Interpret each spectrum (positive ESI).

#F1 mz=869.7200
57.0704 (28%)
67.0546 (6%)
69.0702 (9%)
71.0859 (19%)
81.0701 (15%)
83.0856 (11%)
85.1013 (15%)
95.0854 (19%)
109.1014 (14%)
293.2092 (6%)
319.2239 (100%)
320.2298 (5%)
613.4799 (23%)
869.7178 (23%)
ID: Tentative composition C53H98NaO7+. It comes off at 761 s.
Assigned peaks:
  57.0704 C4H9+
  67.0546 C5H7+
  69.0702 C5H9+
  71.0859 C5H11+
  81.0701 C6H9+
  83.0856 C6H11+
  85.1013 C6H13+
  95.0854 C7H11+
  109.1014 C8H13+
  293.2092 C16H30NaO3+
  319.2239 C18H32NaO3+
  613.4799 C37H66NaO5+
  869.7178 C53H98NaO7+ precursor

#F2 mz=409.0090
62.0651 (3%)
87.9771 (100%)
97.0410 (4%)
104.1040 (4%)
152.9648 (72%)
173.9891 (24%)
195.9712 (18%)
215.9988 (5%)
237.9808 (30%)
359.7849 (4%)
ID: Reads as inorganic or metal-containing ion. Estimated probability 0.80. It comes off at 766 s.

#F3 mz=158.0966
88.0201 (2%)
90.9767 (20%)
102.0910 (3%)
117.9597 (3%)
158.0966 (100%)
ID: Reads as inorganic or metal-containing ion. A better scan would help confirm this. Estimated probability 0.55. It comes off at 757 s.

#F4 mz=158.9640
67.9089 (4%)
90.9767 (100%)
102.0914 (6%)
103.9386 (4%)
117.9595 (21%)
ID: Reads as inorganic or metal-containing ion. Estimated probability 0.80. It comes off at 786 s.

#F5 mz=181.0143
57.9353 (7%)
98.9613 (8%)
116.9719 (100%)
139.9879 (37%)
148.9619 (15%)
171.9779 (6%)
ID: Reads as inorganic or metal-containing ion. Estimated probability 0.80. It comes off at 732 s.

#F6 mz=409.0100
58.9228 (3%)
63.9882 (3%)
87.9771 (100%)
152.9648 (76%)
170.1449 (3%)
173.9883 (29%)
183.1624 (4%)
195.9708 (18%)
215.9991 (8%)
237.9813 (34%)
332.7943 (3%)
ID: Reads as inorganic or metal-containing ion. Estimated probability 0.80. It comes off at 796 s.

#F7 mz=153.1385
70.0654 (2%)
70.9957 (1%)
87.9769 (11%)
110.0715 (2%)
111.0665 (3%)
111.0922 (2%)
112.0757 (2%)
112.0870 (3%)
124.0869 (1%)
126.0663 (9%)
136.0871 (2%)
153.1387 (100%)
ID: Tentative composition C9H17N2+. A better scan would help confirm this. It comes off at 735 s.

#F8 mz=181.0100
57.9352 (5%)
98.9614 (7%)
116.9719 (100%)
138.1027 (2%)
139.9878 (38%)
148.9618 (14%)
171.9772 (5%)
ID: Reads as inorganic or metal-containing ion. Estimated probability 0.80. It comes off at 762 s.

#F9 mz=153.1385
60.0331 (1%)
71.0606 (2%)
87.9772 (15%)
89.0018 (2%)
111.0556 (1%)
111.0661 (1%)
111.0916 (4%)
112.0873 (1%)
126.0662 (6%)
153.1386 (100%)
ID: Composition C9H17N2+; not identified further. This ion alone may not settle the call. It comes off at 795 s.

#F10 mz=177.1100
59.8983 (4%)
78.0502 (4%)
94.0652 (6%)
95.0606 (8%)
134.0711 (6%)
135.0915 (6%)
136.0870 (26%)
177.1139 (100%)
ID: Small ions: 95.0606 C5H7N2+, 94.0652 C6H8N+. It comes off at 738 s.

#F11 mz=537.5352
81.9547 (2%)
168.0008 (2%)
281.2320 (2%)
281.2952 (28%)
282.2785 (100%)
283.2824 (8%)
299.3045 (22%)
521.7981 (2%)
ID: [M+H]+ of C34H68N2O2; a weak lead is N-[2-(hexadecanoylamino)ethyl]hexadecanamide, CCCCCCCCCCCCCCCC(=O)NCCNC(=O)CCCCCCCCCCCCCCC or something close to it. Estimated probability 0.51. It comes off at 781 s.
Assigned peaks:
  281.2952 C18H37N2+
  282.2785 C18H36NO+
  299.3045 C18H39N2O+
Chance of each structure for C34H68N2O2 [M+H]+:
  N-[2-(hexadecanoylamino)ethyl]hexadecanamide, CCCCCCCCCCCCCCCC(=O)NCCNC(=O)CCCCCCCCCCCCCCC, p=0.42
  something else, p=0.58

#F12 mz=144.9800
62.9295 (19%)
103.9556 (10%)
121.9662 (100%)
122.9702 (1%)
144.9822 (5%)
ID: Reads as inorganic or metal-containing ion. A better scan would help confirm this. Estimated probability 0.77. It comes off at 730 s.

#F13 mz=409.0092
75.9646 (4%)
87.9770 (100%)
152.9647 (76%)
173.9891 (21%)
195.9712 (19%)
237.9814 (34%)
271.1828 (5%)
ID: Reads as inorganic or metal-containing ion. Estimated probability 0.80. It comes off at 736 s.

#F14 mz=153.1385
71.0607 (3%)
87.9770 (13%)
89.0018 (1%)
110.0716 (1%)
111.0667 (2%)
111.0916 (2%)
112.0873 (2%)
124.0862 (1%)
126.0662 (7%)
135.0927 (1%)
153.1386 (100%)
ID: Composition C9H17N2+; not identified further. A better scan would help confirm this. It comes off at 765 s.

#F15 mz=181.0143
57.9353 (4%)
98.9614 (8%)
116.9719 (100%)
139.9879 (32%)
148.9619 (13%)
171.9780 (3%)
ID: Reads as inorganic or metal-containing ion. Estimated probability 0.80. It comes off at 792 s.

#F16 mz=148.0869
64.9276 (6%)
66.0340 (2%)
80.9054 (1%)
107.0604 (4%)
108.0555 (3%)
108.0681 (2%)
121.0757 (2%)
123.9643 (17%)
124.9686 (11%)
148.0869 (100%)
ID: Tentative composition C8H10N3+. It comes off at 727 s.

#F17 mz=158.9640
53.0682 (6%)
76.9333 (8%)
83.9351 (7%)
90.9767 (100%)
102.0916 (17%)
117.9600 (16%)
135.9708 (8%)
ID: Reads as inorganic or metal-containing ion. Estimated probability 0.80. It comes off at 736 s.

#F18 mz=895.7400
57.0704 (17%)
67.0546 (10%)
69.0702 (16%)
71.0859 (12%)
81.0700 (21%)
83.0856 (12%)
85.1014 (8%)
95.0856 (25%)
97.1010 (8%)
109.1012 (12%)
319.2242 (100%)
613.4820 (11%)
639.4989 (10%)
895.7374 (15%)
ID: Tentative composition C55H100NaO7+. It comes off at 795 s.
Assigned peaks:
  57.0704 C4H9+
  67.0546 C5H7+
  69.0702 C5H9+
  71.0859 C5H11+
  81.0700 C6H9+
  83.0856 C6H11+
  85.1014 C6H13+
  95.0856 C7H11+
  97.1010 C7H13+
  109.1012 C8H13+
  319.2242 C18H32NaO3+
  639.4989 C39H68NaO5+
  895.7374 C55H100NaO7+ precursor

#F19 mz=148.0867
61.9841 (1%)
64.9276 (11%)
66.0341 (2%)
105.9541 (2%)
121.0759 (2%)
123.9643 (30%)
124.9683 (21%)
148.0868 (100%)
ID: Tentative composition C8H10N3+. A better scan would help confirm this. It comes off at 760 s.

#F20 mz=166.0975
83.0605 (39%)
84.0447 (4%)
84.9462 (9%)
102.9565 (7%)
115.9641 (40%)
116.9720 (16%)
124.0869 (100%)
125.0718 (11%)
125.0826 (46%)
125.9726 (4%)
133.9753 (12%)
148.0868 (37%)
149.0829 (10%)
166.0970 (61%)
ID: C8H12N3O+; most likely C8H11N3O as [M+H]+. No structure assigned. Estimated probability 0.84. It comes off at 772 s.
Assigned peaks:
  83.0605 C4H7N2+ loss of C4H5NO
  84.0447 C4H6NO+ loss of C4H6N2
  124.0869 C6H10N3+ loss of C2H2O
  125.0718 C6H9N2O+ loss of C2H3N
  148.0868 C8H10N3+ loss of H2O
  166.0970 C8H12N3O+ precursor
Chance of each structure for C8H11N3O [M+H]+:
  N-(2,5-dimethylpyrimidin-4-yl)acetamide, CC(=O)Nc1nc(C)ncc1C (in silico), p=0.09
  CC(=O)Nc1cnc(C)nc1C (in silico), p=0.04
  CC(=O)Nc1nc(C)cnc1C (in silico), p=0.04
  something else, p=0.83

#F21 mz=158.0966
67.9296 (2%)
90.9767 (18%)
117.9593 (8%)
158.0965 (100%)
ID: Reads as inorganic or metal-containing ion. A better scan would help confirm this. Estimated probability 0.63. It comes off at 727 s.

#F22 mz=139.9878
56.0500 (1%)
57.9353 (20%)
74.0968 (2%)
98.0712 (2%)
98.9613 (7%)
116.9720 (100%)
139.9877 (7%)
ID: Reads as inorganic or metal-containing ion. A better scan would help confirm this. Estimated probability 0.70. It comes off at 782 s.

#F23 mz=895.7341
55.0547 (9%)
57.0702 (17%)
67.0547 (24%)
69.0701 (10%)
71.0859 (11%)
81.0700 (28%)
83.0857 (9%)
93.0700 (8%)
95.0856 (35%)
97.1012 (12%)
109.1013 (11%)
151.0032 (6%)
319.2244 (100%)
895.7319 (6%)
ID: Tentative composition C55H100NaO7+. It comes off at 735 s.
Assigned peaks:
  55.0547 C4H7+
  57.0702 C4H9+
  67.0547 C5H7+
  69.0701 C5H9+
  71.0859 C5H11+
  81.0700 C6H9+
  83.0857 C6H11+
  93.0700 C7H9+
  95.0856 C7H11+
  97.1012 C7H13+
  109.1013 C8H13+
  319.2244 C18H32NaO3+
  895.7319 C55H100NaO7+ precursor

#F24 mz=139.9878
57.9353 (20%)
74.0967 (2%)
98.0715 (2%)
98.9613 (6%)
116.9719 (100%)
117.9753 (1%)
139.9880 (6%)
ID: Reads as inorganic or metal-containing ion. Estimated probability 0.80. It comes off at 721 s.

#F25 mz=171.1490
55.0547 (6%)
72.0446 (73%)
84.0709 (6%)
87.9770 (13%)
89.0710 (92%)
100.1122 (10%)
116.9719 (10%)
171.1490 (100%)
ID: C9H19N2O+; most likely C9H18N2O as [M+H]+. No structure assigned. Estimated probability 0.87. It comes off at 793 s.
Assigned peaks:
  55.0547 C4H7+
  72.0446 C3H6NO+ loss of C6H13N
  89.0710 C3H9N2O+ loss of C6H10
  100.1122 C6H14N+ loss of C3H5NO
  171.1490 C9H19N2O+ precursor
Chance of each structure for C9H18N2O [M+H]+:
  3-Cyclohexyl-1,1-dimethylurea, CN(C)C(=O)NC1CCCCC1, p=0.15
  something else, p=0.85

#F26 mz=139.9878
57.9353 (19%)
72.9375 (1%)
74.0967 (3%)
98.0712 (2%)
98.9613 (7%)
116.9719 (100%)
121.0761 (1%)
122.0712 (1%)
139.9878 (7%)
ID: Reads as inorganic or metal-containing ion. A better scan would help confirm this. Estimated probability 0.74. It comes off at 752 s.

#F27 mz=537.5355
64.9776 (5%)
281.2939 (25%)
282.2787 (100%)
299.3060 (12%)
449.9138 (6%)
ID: [M+H]+ of C34H68N2O2; a weak lead is N-[2-(hexadecanoylamino)ethyl]hexadecanamide, CCCCCCCCCCCCCCCC(=O)NCCNC(=O)CCCCCCCCCCCCCCC or something close to it. Class: Fatty Acyls. Estimated probability 0.51. It comes off at 751 s.
Assigned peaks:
  281.2939 C18H37N2+
  282.2787 C18H36NO+
  299.3060 C18H39N2O+
Chance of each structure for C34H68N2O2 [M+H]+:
  N-[2-(hexadecanoylamino)ethyl]hexadecanamide, CCCCCCCCCCCCCCCC(=O)NCCNC(=O)CCCCCCCCCCCCCCC, p=0.46
  2-hexyl-N-[2-(2-hexyldecanoylamino)ethyl]decanamide, CCCCCCCCC(CCCCCC)C(=O)NCCNC(=O)C(CCCCCC)CCCCCCCC, p=0.04
  something else, p=0.50

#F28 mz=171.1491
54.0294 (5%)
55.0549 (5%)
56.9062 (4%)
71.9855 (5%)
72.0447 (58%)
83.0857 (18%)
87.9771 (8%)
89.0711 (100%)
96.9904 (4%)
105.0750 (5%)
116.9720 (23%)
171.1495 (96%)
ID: C9H19N2O+; most likely C9H18N2O as [M+H]+. No structure assigned. Estimated probability 0.88. It comes off at 732 s.
Assigned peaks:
  55.0549 C4H7+
  72.0447 C3H6NO+ loss of C6H13N
  83.0857 C6H11+ loss of C3H8N2O
  89.0711 C3H9N2O+ loss of C6H10
  171.1495 C9H19N2O+ precursor
Chance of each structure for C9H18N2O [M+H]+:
  3-Cyclohexyl-1,1-dimethylurea, CN(C)C(=O)NC1CCCCC1, p=0.15
  something else, p=0.85

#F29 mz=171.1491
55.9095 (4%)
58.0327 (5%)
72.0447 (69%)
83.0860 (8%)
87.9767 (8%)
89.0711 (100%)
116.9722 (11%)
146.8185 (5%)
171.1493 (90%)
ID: C9H19N2O+; most likely C9H18N2O as [M+H]+. No structure assigned. Estimated probability 0.88. It comes off at 763 s.
Assigned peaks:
  72.0447 C3H6NO+ loss of C6H13N
  83.0860 C6H11+ loss of C3H8N2O
  89.0711 C3H9N2O+ loss of C6H10
  171.1493 C9H19N2O+ precursor
Chance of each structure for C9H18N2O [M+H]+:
  3-Cyclohexyl-1,1-dimethylurea, CN(C)C(=O)NC1CCCCC1, p=0.15
  something else, p=0.85

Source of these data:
MS platform: Q Exactive
Run type: blank
Dataset: ABX 3D Mouse Plates 22-28
Accession: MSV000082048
